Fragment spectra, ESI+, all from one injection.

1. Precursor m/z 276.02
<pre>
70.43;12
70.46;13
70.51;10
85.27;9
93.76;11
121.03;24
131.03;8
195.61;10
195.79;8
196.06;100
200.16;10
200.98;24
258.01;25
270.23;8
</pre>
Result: Likely formula C9H9NO7S ([M+H]+, ion C9H10NO7S+). A better scan would help confirm this. (p = 0.79). Elutes at 153 s.
Chance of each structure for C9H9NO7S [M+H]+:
- 13% 4-Hydroxyhippuric acid sulfate, O=C(O)CNC(=O)c1cccc(OS(=O)(=O)O)c1
- 87% not listed

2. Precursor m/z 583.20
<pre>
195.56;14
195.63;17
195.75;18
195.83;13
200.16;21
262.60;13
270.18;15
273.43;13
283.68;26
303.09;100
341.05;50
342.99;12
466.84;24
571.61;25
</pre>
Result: The ion is C26H32N4NaO10+. Another ion of the same compound would help confirm this. Elutes at 163 s.

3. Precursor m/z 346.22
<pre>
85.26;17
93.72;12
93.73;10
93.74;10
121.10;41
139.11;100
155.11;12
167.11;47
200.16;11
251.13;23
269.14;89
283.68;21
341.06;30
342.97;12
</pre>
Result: Tentative composition C17H32NO6+. A better scan would help confirm this. (p = 0.72). Elutes at 168 s.

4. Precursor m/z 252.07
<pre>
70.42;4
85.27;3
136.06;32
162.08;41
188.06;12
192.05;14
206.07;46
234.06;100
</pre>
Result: Likely formula C9H9N5O4 ([M+H]+, ion C9H10N5O4+). A better scan would help confirm this. (p = 0.77). Elutes at 170 s.
Chance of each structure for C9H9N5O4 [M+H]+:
- 24% 2-(9H-purin-6-ylamino)butanedioic acid, O=C(O)CC(Nc1ncnc2[nH]cnc12)C(=O)O
- 76% not listed

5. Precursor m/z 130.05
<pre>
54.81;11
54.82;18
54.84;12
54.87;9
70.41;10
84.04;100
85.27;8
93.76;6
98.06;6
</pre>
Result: The ion is C5H8NO3+. A better scan would help confirm this. (p = 0.97). Elutes at 171 s.
Chance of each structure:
- 18% glutamic acid, NC(CCC(=O)O)C(=O)O as [M+H-H2O]+
- 9% Pyroglutamic acid, O=C1CCC(C(=O)O)N1 as [M+H]+
- 6% 4-hydroxy-2,3-dihydro-1H-pyrrole-2-carboxylic acid, O=C(O)C1CC(O)=CN1 as [M+H]+
- 6% 3,4-dihydro-2H-1,4-oxazine-3-carboxylic acid, O=C(O)C1COC=CN1 as [M+H]+
- 6% 1-formylazetidine-2-carboxylic acid, O=CN1CCC1C(=O)O as [M+H]+
- 55% not listed

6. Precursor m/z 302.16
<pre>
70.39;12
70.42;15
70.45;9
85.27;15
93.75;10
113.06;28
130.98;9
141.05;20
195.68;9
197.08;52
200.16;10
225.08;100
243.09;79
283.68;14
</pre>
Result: The ion is C14H24NO6+. A better scan would help confirm this. (p = 0.96). Elutes at 174 s.

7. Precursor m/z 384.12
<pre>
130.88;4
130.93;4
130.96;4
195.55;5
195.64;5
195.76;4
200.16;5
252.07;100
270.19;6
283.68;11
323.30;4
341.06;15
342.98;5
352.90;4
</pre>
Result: Likely S-N6-succinyladenosine, O=C(O)CC(Nc1ncnc2c1ncn2C1OC(CO)C(O)C1O)C(=O)O (C14H17N5O8, [M+H]+). A better scan would help confirm this. (p = 0.73). Elutes at 179 s.
Chance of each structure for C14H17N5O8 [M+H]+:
- 73% S-N6-succinyladenosine, O=C(O)CC(Nc1ncnc2c1ncn2C1OC(CO)C(O)C1O)C(=O)O
- 27% not listed

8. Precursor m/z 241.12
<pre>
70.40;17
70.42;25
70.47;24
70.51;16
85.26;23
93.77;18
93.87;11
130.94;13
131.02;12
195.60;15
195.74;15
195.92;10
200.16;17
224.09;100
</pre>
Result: The ion is C11H17N2O4+. A better scan would help confirm this. Elutes at 186 s.

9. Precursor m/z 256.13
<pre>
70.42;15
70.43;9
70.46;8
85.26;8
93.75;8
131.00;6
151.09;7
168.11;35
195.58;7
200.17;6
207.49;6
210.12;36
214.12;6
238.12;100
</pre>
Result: Likely formula C11H17N3O4 ([M+H]+, ion C11H18N3O4+). A better scan would help confirm this. (p = 0.85). Elutes at 217 s.
Chance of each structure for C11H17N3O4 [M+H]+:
- 12% CC(=O)NC(CCCCNC(=O)CC#N)C(=O)O (in silico)
- 88% not listed

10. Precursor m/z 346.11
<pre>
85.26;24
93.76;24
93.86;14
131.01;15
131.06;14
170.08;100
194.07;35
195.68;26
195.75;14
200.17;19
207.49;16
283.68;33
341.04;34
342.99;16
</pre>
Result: Tentative composition C14H20NO9+. A better scan would help confirm this. Elutes at 219 s.

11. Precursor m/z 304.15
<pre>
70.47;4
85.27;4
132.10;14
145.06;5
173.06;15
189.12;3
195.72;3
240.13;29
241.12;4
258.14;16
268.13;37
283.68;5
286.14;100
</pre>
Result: Likely formula C12H21N3O6 ([M+H]+, ion C12H22N3O6+). A better scan would help confirm this. (p = 0.91). Elutes at 224 s.

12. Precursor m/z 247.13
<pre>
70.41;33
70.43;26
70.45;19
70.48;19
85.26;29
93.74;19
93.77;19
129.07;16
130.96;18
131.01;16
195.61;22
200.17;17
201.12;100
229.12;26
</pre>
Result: The ion is C10H19N2O5+. A better scan would help confirm this. Elutes at 228 s.

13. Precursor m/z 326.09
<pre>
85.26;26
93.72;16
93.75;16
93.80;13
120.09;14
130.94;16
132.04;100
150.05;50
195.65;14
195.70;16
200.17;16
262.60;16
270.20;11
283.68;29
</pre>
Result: Tentative composition C14H16NO8+. A better scan would help confirm this. Elutes at 232 s.

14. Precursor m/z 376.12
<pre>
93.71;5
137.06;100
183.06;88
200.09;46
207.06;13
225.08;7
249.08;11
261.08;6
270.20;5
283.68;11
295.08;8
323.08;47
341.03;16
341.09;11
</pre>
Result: Tentative composition C15H22NO10+. A better scan would help confirm this. (p = 0.80). Elutes at 234 s.

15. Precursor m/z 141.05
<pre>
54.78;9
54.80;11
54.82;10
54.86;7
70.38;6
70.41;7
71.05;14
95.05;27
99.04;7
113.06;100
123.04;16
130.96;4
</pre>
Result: The ion is C7H9O3+. A better scan would help confirm this. (p = 0.95). Elutes at 235 s.

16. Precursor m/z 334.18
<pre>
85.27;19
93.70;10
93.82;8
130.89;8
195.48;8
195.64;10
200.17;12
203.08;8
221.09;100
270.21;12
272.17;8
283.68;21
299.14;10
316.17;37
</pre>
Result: Likely formula C17H23N3O4 ([M+H]+, ion C17H24N3O4+). A better scan would help confirm this. (p = 0.73). Elutes at 239 s.

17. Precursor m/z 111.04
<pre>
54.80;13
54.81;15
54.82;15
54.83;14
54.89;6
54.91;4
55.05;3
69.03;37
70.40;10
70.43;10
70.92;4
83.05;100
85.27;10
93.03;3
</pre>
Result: Tentative composition C6H7O2+. A better scan would help confirm this. (p = 0.80). Elutes at 241 s.
Chance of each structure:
- 11% Hydroquinone, Oc1ccc(O)cc1 as [M+H]+
- 4% 5-acetyloxolan-2-one, CC(=O)C1CCC(=O)O1 as [M+H-H2O]+
- 85% not listed

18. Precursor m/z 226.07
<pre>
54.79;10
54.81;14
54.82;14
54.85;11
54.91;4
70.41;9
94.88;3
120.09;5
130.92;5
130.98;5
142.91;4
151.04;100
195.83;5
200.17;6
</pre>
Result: Tentative composition C10H12NO5+. A better scan would help confirm this. (p = 0.75). Elutes at 243 s.

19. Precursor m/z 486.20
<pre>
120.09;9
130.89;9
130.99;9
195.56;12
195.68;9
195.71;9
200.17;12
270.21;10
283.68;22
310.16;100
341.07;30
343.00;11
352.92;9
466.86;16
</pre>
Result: The ion is C18H33N5NaO7S+. Another ion of the same compound would help confirm this. Elutes at 246 s.

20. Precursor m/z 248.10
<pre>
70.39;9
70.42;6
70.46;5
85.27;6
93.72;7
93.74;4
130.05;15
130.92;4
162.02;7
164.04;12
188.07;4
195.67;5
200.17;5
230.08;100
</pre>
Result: Likely formula C10H17NO4S ([M+H]+, ion C10H18NO4S+). A better scan would help confirm this. (p = 0.77). Elutes at 248 s.
Chance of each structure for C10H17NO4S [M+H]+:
- 8% CCCC1=NC2C(OC(CO)C(O)C2O)S1
- 3% 1-(1,1-dioxothiolan-3-yl)piperidine-4-carboxylic acid, O=C(O)C1CCN(C2CCS(=O)(=O)C2)CC1
- 89% not listed

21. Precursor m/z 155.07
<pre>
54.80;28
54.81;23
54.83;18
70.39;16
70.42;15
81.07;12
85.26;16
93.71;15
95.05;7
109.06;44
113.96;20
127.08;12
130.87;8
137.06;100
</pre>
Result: The ion is C8H11O3+. A better scan would help confirm this. Elutes at 250 s.

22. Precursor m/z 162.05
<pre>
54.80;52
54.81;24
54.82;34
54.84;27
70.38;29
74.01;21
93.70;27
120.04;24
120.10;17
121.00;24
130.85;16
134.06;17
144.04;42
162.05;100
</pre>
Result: Tentative composition C9H8NO2+. A better scan would help confirm this. Elutes at 257 s.

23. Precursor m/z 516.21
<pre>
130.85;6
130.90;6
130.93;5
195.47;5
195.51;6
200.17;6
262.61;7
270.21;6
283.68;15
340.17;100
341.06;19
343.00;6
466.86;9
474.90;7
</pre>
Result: Tentative composition C23H34NO12+. A better scan would help confirm this. (p = 0.63). Elutes at 259 s.

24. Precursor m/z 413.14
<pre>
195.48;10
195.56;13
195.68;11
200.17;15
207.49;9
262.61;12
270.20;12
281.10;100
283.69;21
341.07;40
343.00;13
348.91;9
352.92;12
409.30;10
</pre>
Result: Tentative composition C15H21N6O8+. A better scan would help confirm this. Elutes at 260 s.

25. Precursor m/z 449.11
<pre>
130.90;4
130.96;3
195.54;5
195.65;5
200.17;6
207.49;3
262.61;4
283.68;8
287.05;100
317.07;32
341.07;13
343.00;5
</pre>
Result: Tentative composition C21H21O11+. A better scan would help confirm this. (p = 0.78). Elutes at 264 s.

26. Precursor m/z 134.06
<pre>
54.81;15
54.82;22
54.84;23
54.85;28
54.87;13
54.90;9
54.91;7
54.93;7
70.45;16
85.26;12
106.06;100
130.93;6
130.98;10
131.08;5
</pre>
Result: Tentative composition C8H8NO+. A better scan would help confirm this. Elutes at 280 s.

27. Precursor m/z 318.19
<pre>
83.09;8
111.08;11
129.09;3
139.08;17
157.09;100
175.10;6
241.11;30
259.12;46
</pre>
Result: Tentative composition C15H28NO6+. A better scan would help confirm this. (p = 0.69). Elutes at 282 s.

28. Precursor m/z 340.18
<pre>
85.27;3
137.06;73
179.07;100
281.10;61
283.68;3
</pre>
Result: Tentative composition C17H26NO6+. A better scan would help confirm this. (p = 0.88). Elutes at 286 s.

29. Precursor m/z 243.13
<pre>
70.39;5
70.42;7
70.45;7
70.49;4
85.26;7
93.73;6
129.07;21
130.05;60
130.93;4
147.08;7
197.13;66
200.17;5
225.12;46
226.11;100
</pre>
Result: The ion is C11H19N2O4+. A better scan would help confirm this. (p = 0.95). Elutes at 297 s.

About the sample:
Sample origin: Homo sapiens
MS platform: LTQ Orbitrap
Sample: material: urine; method: positive ionization, DDA, LTQ Orbitrap; treatment: bilberry (Vaccinium myrtillus) supplement; time: 60 min
Data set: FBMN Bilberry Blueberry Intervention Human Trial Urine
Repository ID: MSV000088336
